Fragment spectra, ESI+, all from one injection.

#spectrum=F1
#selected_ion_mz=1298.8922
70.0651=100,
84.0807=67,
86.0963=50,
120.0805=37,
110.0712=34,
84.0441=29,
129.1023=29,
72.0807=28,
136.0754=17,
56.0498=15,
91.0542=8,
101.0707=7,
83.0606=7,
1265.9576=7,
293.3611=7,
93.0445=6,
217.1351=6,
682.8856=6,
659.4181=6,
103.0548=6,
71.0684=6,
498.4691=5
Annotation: By mass alone: 136.0754 C8H10NO+, 110.0712 C5H8N3+, 101.0707 C4H9N2O+, 93.0445 C5H5N2+, 91.0542 C7H7+, 86.0963 C5H12N+, 84.0807 C5H10N+, 84.0441 C4H6NO+, 83.0606 C4H7N2+, 72.0807 C4H10N+, 70.0651 C4H8N+, 56.0498 C3H6N+. RT = 5.4 min

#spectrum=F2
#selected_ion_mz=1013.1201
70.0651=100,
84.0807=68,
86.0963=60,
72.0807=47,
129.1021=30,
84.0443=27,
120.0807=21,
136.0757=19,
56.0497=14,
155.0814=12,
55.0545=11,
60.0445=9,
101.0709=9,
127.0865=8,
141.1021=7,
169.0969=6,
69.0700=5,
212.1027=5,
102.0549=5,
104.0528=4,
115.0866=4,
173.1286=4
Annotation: By mass alone: 169.0969 C8H13N2O2+, 155.0814 C7H11N2O2+, 141.1021 C7H13N2O+, 136.0757 C8H10NO+, 127.0865 C6H11N2O+, 101.0709 C4H9N2O+, 86.0963 C5H12N+, 84.0807 C5H10N+, 84.0443 C4H6NO+, 72.0807 C4H10N+, 70.0651 C4H8N+, 60.0445 C2H6NO+, 56.0497 C3H6N+, 55.0545 C4H7+. RT = 5.5 min

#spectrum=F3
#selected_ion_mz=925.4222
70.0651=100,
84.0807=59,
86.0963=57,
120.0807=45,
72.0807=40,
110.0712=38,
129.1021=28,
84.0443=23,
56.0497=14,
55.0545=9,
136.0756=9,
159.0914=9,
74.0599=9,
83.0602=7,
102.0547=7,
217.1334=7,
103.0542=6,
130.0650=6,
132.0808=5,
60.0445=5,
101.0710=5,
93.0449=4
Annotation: By mass alone: 159.0914 C10H11N2+, 136.0756 C8H10NO+, 130.0650 C9H8N+, 110.0712 C5H8N3+, 103.0542 C8H7+, 102.0547 C4H8NO2+, 86.0963 C5H12N+, 84.0807 C5H10N+, 84.0443 C4H6NO+, 83.0602 C4H7N2+, 74.0599 C3H8NO+, 72.0807 C4H10N+, 70.0651 C4H8N+, 56.0497 C3H6N+, 55.0545 C4H7+. RT = 5.3 min

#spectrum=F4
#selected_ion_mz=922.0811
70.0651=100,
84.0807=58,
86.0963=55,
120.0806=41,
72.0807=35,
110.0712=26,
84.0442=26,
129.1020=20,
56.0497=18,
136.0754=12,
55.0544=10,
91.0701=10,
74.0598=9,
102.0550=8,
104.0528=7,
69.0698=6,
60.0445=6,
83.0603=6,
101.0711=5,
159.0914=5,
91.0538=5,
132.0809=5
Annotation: By mass alone: 159.0914 C10H11N2+, 136.0754 C8H10NO+, 132.0809 C9H10N+, 110.0712 C5H8N3+, 102.0550 C4H8NO2+, 101.0711 C4H9N2O+, 91.0538 C7H7+, 86.0963 C5H12N+, 84.0807 C5H10N+, 84.0442 C4H6NO+, 83.0603 C4H7N2+, 74.0598 C3H8NO+, 72.0807 C4H10N+, 70.0651 C4H8N+, 69.0698 C5H9+, 60.0445 C2H6NO+, 56.0497 C3H6N+, 55.0544 C4H7+. RT = 5.3 min

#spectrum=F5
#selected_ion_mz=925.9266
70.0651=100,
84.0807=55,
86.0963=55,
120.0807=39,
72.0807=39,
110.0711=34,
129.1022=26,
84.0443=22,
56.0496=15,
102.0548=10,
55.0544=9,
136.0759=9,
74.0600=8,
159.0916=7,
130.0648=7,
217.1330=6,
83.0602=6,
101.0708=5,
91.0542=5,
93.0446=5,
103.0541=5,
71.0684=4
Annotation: By mass alone: 159.0916 C10H11N2+, 136.0759 C8H10NO+, 130.0648 C9H8N+, 110.0711 C5H8N3+, 102.0548 C4H8NO2+, 101.0708 C4H9N2O+, 86.0963 C5H12N+, 84.0807 C5H10N+, 84.0443 C4H6NO+, 83.0602 C4H7N2+, 74.0600 C3H8NO+, 72.0807 C4H10N+, 70.0651 C4H8N+, 56.0496 C3H6N+, 55.0544 C4H7+. RT = 5.4 min

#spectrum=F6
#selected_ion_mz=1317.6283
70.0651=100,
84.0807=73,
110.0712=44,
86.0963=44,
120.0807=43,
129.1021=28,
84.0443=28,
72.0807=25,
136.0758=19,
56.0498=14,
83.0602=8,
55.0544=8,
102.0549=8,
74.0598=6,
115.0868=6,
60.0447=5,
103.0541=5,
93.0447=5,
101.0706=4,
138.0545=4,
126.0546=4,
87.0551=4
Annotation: By mass alone: 136.0758 C8H10NO+, 115.0868 C5H11N2O+, 110.0712 C5H8N3+, 103.0541 C8H7+, 102.0549 C4H8NO2+, 86.0963 C5H12N+, 84.0807 C5H10N+, 84.0443 C4H6NO+, 83.0602 C4H7N2+, 74.0598 C3H8NO+, 72.0807 C4H10N+, 70.0651 C4H8N+, 60.0447 C2H6NO+, 56.0498 C3H6N+, 55.0544 C4H7+. RT = 5.3 min

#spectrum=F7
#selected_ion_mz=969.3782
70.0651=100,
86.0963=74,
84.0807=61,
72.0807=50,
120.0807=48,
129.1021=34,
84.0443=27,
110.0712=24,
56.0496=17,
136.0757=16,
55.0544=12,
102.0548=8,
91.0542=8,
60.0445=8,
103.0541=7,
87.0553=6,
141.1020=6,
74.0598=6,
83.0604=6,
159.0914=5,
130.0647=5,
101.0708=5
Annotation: By mass alone: 159.0914 C10H11N2+, 141.1020 C7H13N2O+, 136.0757 C8H10NO+, 130.0647 C9H8N+, 110.0712 C5H8N3+, 103.0541 C8H7+, 102.0548 C4H8NO2+, 91.0542 C7H7+, 87.0553 C3H7N2O+, 86.0963 C5H12N+, 84.0807 C5H10N+, 84.0443 C4H6NO+, 83.0604 C4H7N2+, 74.0598 C3H8NO+, 72.0807 C4H10N+, 70.0651 C4H8N+, 60.0445 C2H6NO+, 56.0496 C3H6N+, 55.0544 C4H7+. RT = 5.3 min

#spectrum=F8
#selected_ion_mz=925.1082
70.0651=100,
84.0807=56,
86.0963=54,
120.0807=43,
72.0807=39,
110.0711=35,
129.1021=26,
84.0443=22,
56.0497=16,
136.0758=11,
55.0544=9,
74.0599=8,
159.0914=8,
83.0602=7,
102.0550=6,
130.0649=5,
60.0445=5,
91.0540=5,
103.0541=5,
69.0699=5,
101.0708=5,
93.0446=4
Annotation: By mass alone: 159.0914 C10H11N2+, 136.0758 C8H10NO+, 130.0649 C9H8N+, 110.0711 C5H8N3+, 102.0550 C4H8NO2+, 91.0540 C7H7+, 86.0963 C5H12N+, 84.0807 C5H10N+, 84.0443 C4H6NO+, 83.0602 C4H7N2+, 74.0599 C3H8NO+, 72.0807 C4H10N+, 70.0651 C4H8N+, 60.0445 C2H6NO+, 56.0497 C3H6N+, 55.0544 C4H7+. RT = 5.3 min

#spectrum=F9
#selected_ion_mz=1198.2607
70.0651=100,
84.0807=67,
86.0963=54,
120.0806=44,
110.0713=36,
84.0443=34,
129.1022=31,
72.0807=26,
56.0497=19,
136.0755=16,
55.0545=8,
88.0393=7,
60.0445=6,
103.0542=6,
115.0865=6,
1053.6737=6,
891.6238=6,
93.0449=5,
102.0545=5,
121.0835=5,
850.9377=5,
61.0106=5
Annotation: By mass alone: 136.0755 C8H10NO+, 115.0865 C5H11N2O+, 110.0713 C5H8N3+, 103.0542 C8H7+, 102.0545 C4H8NO2+, 93.0449 C5H5N2+, 88.0393 C3H6NO2+, 86.0963 C5H12N+, 84.0807 C5H10N+, 84.0443 C4H6NO+, 72.0807 C4H10N+, 70.0651 C4H8N+, 60.0445 C2H6NO+, 56.0497 C3H6N+, 55.0545 C4H7+. RT = 5.4 min

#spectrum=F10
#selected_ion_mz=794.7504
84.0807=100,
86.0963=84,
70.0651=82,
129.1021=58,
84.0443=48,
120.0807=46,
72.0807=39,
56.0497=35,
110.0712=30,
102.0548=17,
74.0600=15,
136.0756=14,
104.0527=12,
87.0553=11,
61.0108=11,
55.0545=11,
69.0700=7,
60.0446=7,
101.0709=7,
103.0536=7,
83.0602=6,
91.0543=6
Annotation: By mass alone: 136.0756 C8H10NO+, 110.0712 C5H8N3+, 103.0536 C8H7+, 102.0548 C4H8NO2+, 101.0709 C4H9N2O+, 91.0543 C7H7+, 87.0553 C3H7N2O+, 86.0963 C5H12N+, 84.0807 C5H10N+, 84.0443 C4H6NO+, 83.0602 C4H7N2+, 74.0600 C3H8NO+, 72.0807 C4H10N+, 70.0651 C4H8N+, 69.0700 C5H9+, 60.0446 C2H6NO+, 56.0497 C3H6N+, 55.0545 C4H7+. RT = 5.3 min

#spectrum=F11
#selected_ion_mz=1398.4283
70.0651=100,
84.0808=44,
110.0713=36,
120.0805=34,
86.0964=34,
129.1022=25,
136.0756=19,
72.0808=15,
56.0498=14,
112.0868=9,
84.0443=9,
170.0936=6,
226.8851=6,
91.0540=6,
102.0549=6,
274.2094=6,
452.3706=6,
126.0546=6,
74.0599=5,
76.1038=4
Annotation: By mass alone: 136.0756 C8H10NO+, 126.0546 C6H8NO2+, 112.0868 C5H10N3+, 110.0713 C5H8N3+, 102.0549 C4H8NO2+, 91.0540 C7H7+, 86.0964 C5H12N+, 84.0808 C5H10N+, 84.0443 C4H6NO+, 74.0599 C3H8NO+, 72.0808 C4H10N+, 70.0651 C4H8N+, 56.0498 C3H6N+. RT = 5.3 min

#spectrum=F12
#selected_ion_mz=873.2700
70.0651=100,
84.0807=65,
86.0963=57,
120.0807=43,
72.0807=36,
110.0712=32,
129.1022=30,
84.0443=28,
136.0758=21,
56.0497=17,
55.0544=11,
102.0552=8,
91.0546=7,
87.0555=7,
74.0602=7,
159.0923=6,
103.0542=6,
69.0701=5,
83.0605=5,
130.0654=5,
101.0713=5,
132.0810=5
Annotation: By mass alone: 136.0758 C8H10NO+, 110.0712 C5H8N3+, 103.0542 C8H7+, 102.0552 C4H8NO2+, 91.0546 C7H7+, 87.0555 C3H7N2O+, 86.0963 C5H12N+, 84.0807 C5H10N+, 84.0443 C4H6NO+, 74.0602 C3H8NO+, 72.0807 C4H10N+, 70.0651 C4H8N+, 69.0701 C5H9+, 56.0497 C3H6N+, 55.0544 C4H7+. RT = 5.4 min

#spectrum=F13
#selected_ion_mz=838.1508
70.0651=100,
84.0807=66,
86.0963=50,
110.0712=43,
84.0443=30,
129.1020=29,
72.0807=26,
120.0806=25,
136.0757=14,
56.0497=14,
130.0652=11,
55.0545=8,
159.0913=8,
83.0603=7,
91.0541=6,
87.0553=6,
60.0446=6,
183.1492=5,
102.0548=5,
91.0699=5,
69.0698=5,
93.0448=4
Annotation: By mass alone: 159.0913 C10H11N2+, 136.0757 C8H10NO+, 130.0652 C9H8N+, 110.0712 C5H8N3+, 102.0548 C4H8NO2+, 91.0541 C7H7+, 87.0553 C3H7N2O+, 86.0963 C5H12N+, 84.0807 C5H10N+, 84.0443 C4H6NO+, 83.0603 C4H7N2+, 72.0807 C4H10N+, 70.0651 C4H8N+, 60.0446 C2H6NO+, 56.0497 C3H6N+, 55.0545 C4H7+. RT = 5.3 min

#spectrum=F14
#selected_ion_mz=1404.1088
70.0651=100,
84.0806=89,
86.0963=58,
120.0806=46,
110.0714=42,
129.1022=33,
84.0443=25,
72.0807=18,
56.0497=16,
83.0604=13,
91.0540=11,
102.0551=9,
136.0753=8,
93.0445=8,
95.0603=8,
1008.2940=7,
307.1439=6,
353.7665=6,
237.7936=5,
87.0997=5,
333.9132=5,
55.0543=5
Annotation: By mass alone: 136.0753 C8H10NO+, 110.0714 C5H8N3+, 102.0551 C4H8NO2+, 95.0603 C5H7N2+, 93.0445 C5H5N2+, 91.0540 C7H7+, 86.0963 C5H12N+, 84.0806 C5H10N+, 84.0443 C4H6NO+, 83.0604 C4H7N2+, 72.0807 C4H10N+, 70.0651 C4H8N+, 56.0497 C3H6N+. RT = 5.5 min

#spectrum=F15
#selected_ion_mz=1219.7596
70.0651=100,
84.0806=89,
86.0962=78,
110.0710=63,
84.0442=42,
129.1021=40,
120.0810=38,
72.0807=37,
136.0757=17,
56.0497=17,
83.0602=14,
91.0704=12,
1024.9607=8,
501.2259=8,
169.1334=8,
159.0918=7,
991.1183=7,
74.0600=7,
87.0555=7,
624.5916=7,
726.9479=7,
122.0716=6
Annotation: By mass alone: 169.1334 C9H17N2O+, 159.0918 C10H11N2+, 136.0757 C8H10NO+, 110.0710 C5H8N3+, 87.0555 C3H7N2O+, 86.0962 C5H12N+, 84.0806 C5H10N+, 84.0442 C4H6NO+, 83.0602 C4H7N2+, 74.0600 C3H8NO+, 72.0807 C4H10N+, 70.0651 C4H8N+, 56.0497 C3H6N+. RT = 5.3 min

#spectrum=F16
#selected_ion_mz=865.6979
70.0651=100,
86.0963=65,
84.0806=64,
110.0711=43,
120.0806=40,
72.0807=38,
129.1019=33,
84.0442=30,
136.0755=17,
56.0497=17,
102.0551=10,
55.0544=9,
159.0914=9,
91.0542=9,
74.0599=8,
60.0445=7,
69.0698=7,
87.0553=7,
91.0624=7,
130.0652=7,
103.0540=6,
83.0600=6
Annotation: By mass alone: 159.0914 C10H11N2+, 136.0755 C8H10NO+, 130.0652 C9H8N+, 110.0711 C5H8N3+, 103.0540 C8H7+, 102.0551 C4H8NO2+, 91.0542 C7H7+, 87.0553 C3H7N2O+, 86.0963 C5H12N+, 84.0806 C5H10N+, 84.0442 C4H6NO+, 83.0600 C4H7N2+, 74.0599 C3H8NO+, 72.0807 C4H10N+, 70.0651 C4H8N+, 69.0698 C5H9+, 60.0445 C2H6NO+, 56.0497 C3H6N+, 55.0544 C4H7+. RT = 5.3 min

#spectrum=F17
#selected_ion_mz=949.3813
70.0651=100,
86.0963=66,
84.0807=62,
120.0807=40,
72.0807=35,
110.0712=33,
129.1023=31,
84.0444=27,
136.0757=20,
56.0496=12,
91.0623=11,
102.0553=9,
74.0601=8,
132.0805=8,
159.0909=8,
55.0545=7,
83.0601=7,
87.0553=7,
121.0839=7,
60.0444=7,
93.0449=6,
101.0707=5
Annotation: By mass alone: 159.0909 C10H11N2+, 136.0757 C8H10NO+, 132.0805 C9H10N+, 110.0712 C5H8N3+, 102.0553 C4H8NO2+, 93.0449 C5H5N2+, 87.0553 C3H7N2O+, 86.0963 C5H12N+, 84.0807 C5H10N+, 84.0444 C4H6NO+, 83.0601 C4H7N2+, 74.0601 C3H8NO+, 72.0807 C4H10N+, 70.0651 C4H8N+, 60.0444 C2H6NO+, 56.0496 C3H6N+, 55.0545 C4H7+. RT = 5.4 min

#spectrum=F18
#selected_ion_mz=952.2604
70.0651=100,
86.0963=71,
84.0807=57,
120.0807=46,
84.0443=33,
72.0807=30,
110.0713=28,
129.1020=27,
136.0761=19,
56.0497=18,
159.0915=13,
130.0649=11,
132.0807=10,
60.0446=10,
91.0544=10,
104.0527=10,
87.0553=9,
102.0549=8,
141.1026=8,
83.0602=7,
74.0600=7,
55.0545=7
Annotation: By mass alone: 159.0915 C10H11N2+, 141.1026 C7H13N2O+, 136.0761 C8H10NO+, 132.0807 C9H10N+, 130.0649 C9H8N+, 110.0713 C5H8N3+, 102.0549 C4H8NO2+, 91.0544 C7H7+, 87.0553 C3H7N2O+, 86.0963 C5H12N+, 84.0807 C5H10N+, 84.0443 C4H6NO+, 83.0602 C4H7N2+, 74.0600 C3H8NO+, 72.0807 C4H10N+, 70.0651 C4H8N+, 60.0446 C2H6NO+, 56.0497 C3H6N+, 55.0545 C4H7+. RT = 5.4 min

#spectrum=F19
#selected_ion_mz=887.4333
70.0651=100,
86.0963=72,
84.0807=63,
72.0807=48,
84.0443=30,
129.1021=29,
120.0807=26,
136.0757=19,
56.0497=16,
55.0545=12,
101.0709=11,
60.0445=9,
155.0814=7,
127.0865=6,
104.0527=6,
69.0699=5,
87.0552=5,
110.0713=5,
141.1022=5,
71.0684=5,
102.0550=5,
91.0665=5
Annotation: By mass alone: 155.0814 C7H11N2O2+, 141.1022 C7H13N2O+, 136.0757 C8H10NO+, 127.0865 C6H11N2O+, 110.0713 C5H8N3+, 101.0709 C4H9N2O+, 87.0552 C3H7N2O+, 86.0963 C5H12N+, 84.0807 C5H10N+, 84.0443 C4H6NO+, 72.0807 C4H10N+, 70.0651 C4H8N+, 69.0699 C5H9+, 60.0445 C2H6NO+, 56.0497 C3H6N+, 55.0545 C4H7+. RT = 5.5 min

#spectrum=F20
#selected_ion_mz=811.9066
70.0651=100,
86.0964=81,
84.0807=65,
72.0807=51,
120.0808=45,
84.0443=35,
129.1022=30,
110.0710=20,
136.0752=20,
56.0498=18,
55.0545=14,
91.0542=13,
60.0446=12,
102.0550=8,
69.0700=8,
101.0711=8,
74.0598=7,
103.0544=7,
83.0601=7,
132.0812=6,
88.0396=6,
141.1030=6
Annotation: By mass alone: 136.0752 C8H10NO+, 132.0812 C9H10N+, 110.0710 C5H8N3+, 103.0544 C8H7+, 102.0550 C4H8NO2+, 101.0711 C4H9N2O+, 91.0542 C7H7+, 88.0396 C3H6NO2+, 86.0964 C5H12N+, 84.0807 C5H10N+, 84.0443 C4H6NO+, 83.0601 C4H7N2+, 74.0598 C3H8NO+, 72.0807 C4H10N+, 70.0651 C4H8N+, 69.0700 C5H9+, 60.0446 C2H6NO+, 56.0498 C3H6N+, 55.0545 C4H7+. RT = 5.4 min

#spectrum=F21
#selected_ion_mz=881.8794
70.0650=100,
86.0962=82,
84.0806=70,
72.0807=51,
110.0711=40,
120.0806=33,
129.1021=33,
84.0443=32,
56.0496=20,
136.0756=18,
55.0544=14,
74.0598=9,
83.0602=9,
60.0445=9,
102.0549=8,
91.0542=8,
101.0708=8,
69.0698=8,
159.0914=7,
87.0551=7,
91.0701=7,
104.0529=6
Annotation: By mass alone: 159.0914 C10H11N2+, 136.0756 C8H10NO+, 110.0711 C5H8N3+, 102.0549 C4H8NO2+, 101.0708 C4H9N2O+, 91.0542 C7H7+, 87.0551 C3H7N2O+, 86.0962 C5H12N+, 84.0806 C5H10N+, 84.0443 C4H6NO+, 83.0602 C4H7N2+, 74.0598 C3H8NO+, 72.0807 C4H10N+, 70.0650 C4H8N+, 69.0698 C5H9+, 60.0445 C2H6NO+, 56.0496 C3H6N+, 55.0544 C4H7+. RT = 5.3 min

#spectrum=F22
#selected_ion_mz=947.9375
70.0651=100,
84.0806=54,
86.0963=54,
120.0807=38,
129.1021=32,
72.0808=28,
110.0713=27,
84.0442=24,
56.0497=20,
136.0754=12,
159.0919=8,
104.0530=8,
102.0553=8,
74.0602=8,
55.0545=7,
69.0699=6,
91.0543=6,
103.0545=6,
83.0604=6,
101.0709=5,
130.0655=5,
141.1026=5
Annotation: By mass alone: 159.0919 C10H11N2+, 136.0754 C8H10NO+, 130.0655 C9H8N+, 110.0713 C5H8N3+, 103.0545 C8H7+, 102.0553 C4H8NO2+, 101.0709 C4H9N2O+, 91.0543 C7H7+, 86.0963 C5H12N+, 84.0806 C5H10N+, 84.0442 C4H6NO+, 83.0604 C4H7N2+, 74.0602 C3H8NO+, 72.0808 C4H10N+, 70.0651 C4H8N+, 69.0699 C5H9+, 56.0497 C3H6N+, 55.0545 C4H7+. RT = 5.3 min

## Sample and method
Organism or sample type: Mus musculus
Mass spectrometer: Q Exactive
Run details: extract: 70% methanol; material: liver
Data set: BAAT knockout mouse metabolome
Tags: Mouse, bile acid, BAAT
